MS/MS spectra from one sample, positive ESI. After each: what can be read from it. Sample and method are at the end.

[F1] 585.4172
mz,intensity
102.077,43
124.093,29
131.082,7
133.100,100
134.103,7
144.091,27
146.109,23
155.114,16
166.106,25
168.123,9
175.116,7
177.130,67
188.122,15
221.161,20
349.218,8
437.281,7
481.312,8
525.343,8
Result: Fragments with one fitting formula: 168.123 C7H14N5+. Observed at 331 s.

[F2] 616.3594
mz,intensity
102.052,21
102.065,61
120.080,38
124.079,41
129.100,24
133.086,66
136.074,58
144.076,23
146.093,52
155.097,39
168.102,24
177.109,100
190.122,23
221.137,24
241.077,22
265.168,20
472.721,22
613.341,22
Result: Fragments with one fitting formula: 144.076 C5H10N3O2+, 133.086 C6H13O3+, 102.065 C3H8N3O+. Commonly read as 133.086 (polyethylene glycol unit), though other structures fit. Observed at 337 s.

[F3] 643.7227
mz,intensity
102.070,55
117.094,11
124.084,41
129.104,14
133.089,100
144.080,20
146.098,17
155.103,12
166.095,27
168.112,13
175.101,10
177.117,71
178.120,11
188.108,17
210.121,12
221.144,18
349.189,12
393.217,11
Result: Fragments with one fitting formula: 168.112 C8H14N3O+, 144.080 C10H10N+. Observed at 338 s.

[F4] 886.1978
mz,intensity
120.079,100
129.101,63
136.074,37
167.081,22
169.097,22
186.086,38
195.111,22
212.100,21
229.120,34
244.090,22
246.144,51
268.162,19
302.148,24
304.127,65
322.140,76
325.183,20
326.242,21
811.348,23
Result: No annotation. Observed at 346 s.

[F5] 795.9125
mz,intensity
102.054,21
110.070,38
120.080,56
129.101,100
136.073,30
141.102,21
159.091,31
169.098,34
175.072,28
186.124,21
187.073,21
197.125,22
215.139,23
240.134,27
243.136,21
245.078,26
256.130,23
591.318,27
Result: Fragments with one fitting formula: 159.091 C10H11N2+, 141.102 C7H13N2O+, 110.070 C5H8N3+, 102.054 C4H8NO2+. Commonly read as 159.091 (tryptophan immonium), 110.070 (histidine immonium), though other structures fit. Observed at 346 s.

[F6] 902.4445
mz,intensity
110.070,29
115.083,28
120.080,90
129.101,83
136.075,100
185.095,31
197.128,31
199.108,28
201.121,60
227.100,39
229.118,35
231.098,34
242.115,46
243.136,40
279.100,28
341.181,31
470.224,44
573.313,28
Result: Fragments with one fitting formula: 110.070 C5H8N3+. Commonly read as 110.070 (histidine immonium), though other structures fit. Observed at 347 s.

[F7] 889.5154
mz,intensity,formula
110.071,20,C5H8N3+
120.079,30,
129.102,35,
136.075,30,C8H10NO+
155.081,19,C7H11N2O2+
171.148,17,C9H19N2O+
199.179,35,C11H23N2O+
213.160,18,
227.175,100,C12H23N2O2+
302.149,62,C16H20N3O3+
326.243,67,C17H32N3O3+
327.248,24,
376.220,16,
397.316,19,C21H41N4O3+
425.309,44,
465.211,21,
489.313,23,
588.375,25,
Result: [M+H]+ of C47H68N8O9; a weak lead is CC(C)CC(N)C(=O)NC(CC(C)C)C(=O)NC(C(=O)NC(C(=O)NC(Cc1ccc(O)cc1)C(=O)N1CCCC1C(=O)NC(Cc1c[nH]c2ccccc12)C(=O)O)C(C)C)C(C)C or something close to it. Likely class: Polypeptides. Observed at 348 s.
Candidates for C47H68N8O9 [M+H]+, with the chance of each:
  CC(C)CC(N)C(=O)NC(CC(C)C)C(=O)NC(C(=O)NC(C(=O)NC(Cc1ccc(O)cc1)C(=O)N1CCCC1C(=O)NC(Cc1c[nH]c2ccccc12)C(=O)O)C(C)C)C(C)C, p=62%
  other, p=38%

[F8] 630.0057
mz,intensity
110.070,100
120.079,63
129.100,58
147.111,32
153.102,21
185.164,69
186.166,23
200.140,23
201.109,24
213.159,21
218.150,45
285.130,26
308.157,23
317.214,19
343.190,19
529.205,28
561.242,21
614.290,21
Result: Fragments with one fitting formula: 153.102 C8H13N2O+, 110.070 C5H8N3+. Commonly read as 110.070 (histidine immonium), though other structures fit. Observed at 349 s.

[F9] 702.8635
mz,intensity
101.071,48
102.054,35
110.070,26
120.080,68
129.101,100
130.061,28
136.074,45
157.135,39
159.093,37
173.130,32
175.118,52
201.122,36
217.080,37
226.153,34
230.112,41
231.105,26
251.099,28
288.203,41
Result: Fragments with one fitting formula: 102.054 C4H8NO2+, 101.071 C4H9N2O+. Observed at 351 s.

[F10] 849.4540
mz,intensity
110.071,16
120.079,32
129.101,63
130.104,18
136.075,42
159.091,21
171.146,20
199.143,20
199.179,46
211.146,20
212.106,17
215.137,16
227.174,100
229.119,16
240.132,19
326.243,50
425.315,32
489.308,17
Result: Fragments with one fitting formula: 159.091 C10H11N2+, 136.075 C8H10NO+, 110.071 C5H8N3+. Commonly read as 159.091 (tryptophan immonium), 136.075 (tyrosine immonium), 110.071 (histidine immonium), though other structures fit. Observed at 352 s.

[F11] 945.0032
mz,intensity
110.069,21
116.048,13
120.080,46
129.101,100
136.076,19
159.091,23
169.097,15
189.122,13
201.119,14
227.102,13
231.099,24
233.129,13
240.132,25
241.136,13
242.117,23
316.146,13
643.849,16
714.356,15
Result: Fragments with one fitting formula: 116.048 C8H6N+. Observed at 353 s.

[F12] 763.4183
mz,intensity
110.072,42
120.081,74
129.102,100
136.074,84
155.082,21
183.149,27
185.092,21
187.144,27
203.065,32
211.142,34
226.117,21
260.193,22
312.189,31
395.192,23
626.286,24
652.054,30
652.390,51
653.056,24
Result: No confident match or formula. Observed at 354 s.

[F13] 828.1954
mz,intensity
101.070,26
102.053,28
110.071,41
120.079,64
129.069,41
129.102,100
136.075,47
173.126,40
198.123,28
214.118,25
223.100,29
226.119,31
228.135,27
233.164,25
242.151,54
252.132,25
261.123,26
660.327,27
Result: Fragments with one fitting formula: 129.069 C10H9+. Observed at 354 s.

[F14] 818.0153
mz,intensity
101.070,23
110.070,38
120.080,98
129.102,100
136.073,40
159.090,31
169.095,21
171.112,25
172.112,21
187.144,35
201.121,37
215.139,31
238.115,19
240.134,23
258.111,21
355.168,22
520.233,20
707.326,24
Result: Fragments with one fitting formula: 159.090 C10H11N2+, 110.070 C5H8N3+, 101.070 C4H9N2O+. Commonly read as 159.090 (tryptophan immonium), 110.070 (histidine immonium), though other structures fit. Observed at 354 s.

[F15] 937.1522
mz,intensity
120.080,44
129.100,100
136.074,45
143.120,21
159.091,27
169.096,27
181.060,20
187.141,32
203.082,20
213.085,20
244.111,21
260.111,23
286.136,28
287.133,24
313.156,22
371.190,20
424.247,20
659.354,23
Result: Fragments with one fitting formula: 159.091 C10H11N2+. Commonly read as 159.091 (tryptophan immonium), though other structures fit. Observed at 356 s.

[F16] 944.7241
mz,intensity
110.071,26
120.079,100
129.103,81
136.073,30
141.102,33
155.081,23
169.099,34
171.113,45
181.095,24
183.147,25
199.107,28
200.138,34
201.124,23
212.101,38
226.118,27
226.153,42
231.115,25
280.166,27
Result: Fragments with one fitting formula: 141.102 C7H13N2O+, 110.071 C5H8N3+. Commonly read as 110.071 (histidine immonium), though other structures fit. Observed at 356 s.

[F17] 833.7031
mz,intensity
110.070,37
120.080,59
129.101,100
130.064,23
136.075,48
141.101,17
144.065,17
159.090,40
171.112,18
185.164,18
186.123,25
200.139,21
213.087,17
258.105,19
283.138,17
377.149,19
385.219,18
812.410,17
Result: Fragments with one fitting formula: 159.090 C10H11N2+, 144.065 C6H10NO3+, 130.064 C9H8N+. Commonly read as 159.090 (tryptophan immonium), 130.064 (indole methylene), though other structures fit. Observed at 356 s.

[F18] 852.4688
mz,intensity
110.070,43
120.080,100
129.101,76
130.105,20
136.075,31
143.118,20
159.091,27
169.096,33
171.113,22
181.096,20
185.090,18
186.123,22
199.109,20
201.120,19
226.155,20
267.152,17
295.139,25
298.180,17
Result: Fragments with one fitting formula: 159.091 C10H11N2+, 110.070 C5H8N3+. Commonly read as 159.091 (tryptophan immonium), 110.070 (histidine immonium), though other structures fit. Observed at 357 s.

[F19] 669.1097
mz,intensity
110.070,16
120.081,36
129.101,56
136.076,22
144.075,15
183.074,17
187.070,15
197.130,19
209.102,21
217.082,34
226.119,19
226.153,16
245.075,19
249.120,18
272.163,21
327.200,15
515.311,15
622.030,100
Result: Fragments with one fitting formula: 110.070 C5H8N3+. Commonly read as 110.070 (histidine immonium), though other structures fit. Observed at 359 s.

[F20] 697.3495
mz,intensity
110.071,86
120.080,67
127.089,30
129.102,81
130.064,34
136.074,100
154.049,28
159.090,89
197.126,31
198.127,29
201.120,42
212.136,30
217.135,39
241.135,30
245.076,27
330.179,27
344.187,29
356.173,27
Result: Fragments with one fitting formula: 159.090 C10H11N2+, 130.064 C9H8N+, 110.071 C5H8N3+. Commonly read as 159.090 (tryptophan immonium), 130.064 (indole methylene), 110.071 (histidine immonium), though other structures fit. Observed at 359 s.

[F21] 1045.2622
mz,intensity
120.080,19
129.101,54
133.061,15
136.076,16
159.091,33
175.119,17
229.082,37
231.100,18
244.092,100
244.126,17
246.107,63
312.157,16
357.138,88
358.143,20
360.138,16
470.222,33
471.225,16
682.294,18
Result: Fragments with one fitting formula: 159.091 C10H11N2+, 136.076 C8H10NO+. Commonly read as 159.091 (tryptophan immonium), 136.076 (tyrosine immonium), though other structures fit. Observed at 361 s.

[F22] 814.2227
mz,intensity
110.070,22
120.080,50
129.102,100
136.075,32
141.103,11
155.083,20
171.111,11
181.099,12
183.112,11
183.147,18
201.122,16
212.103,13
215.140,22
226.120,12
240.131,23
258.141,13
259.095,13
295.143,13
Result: Fragments with one fitting formula: 136.075 C8H10NO+, 110.070 C5H8N3+. Commonly read as 136.075 (tyrosine immonium), 110.070 (histidine immonium), though other structures fit. Observed at 361 s.

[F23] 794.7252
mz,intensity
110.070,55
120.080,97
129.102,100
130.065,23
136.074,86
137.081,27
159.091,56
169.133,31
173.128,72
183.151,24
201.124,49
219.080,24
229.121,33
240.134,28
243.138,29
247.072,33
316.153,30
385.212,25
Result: Fragments with one fitting formula: 159.091 C10H11N2+. Commonly read as 159.091 (tryptophan immonium), though other structures fit. Observed at 362 s.

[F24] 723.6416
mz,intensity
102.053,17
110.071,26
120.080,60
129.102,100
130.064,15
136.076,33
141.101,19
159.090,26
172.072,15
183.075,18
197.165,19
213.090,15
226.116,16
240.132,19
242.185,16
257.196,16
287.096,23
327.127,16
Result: Fragments with one fitting formula: 136.076 C8H10NO+, 130.064 C9H8N+, 110.071 C5H8N3+. Commonly read as 136.076 (tyrosine immonium), 130.064 (indole methylene), 110.071 (histidine immonium), though other structures fit. Observed at 365 s.

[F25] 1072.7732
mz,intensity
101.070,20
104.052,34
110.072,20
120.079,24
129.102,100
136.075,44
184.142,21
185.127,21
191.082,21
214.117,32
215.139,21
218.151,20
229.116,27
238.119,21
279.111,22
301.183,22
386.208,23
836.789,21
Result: Fragments with one fitting formula: 136.075 C8H10NO+, 101.070 C4H9N2O+. Commonly read as 136.075 (tyrosine immonium), though other structures fit. Observed at 367 s.

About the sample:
Source: Homo sapiens
Acquired on: maXis
Preparation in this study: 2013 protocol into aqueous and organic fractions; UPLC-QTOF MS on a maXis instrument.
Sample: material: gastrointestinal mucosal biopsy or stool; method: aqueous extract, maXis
Dataset: Human dataset
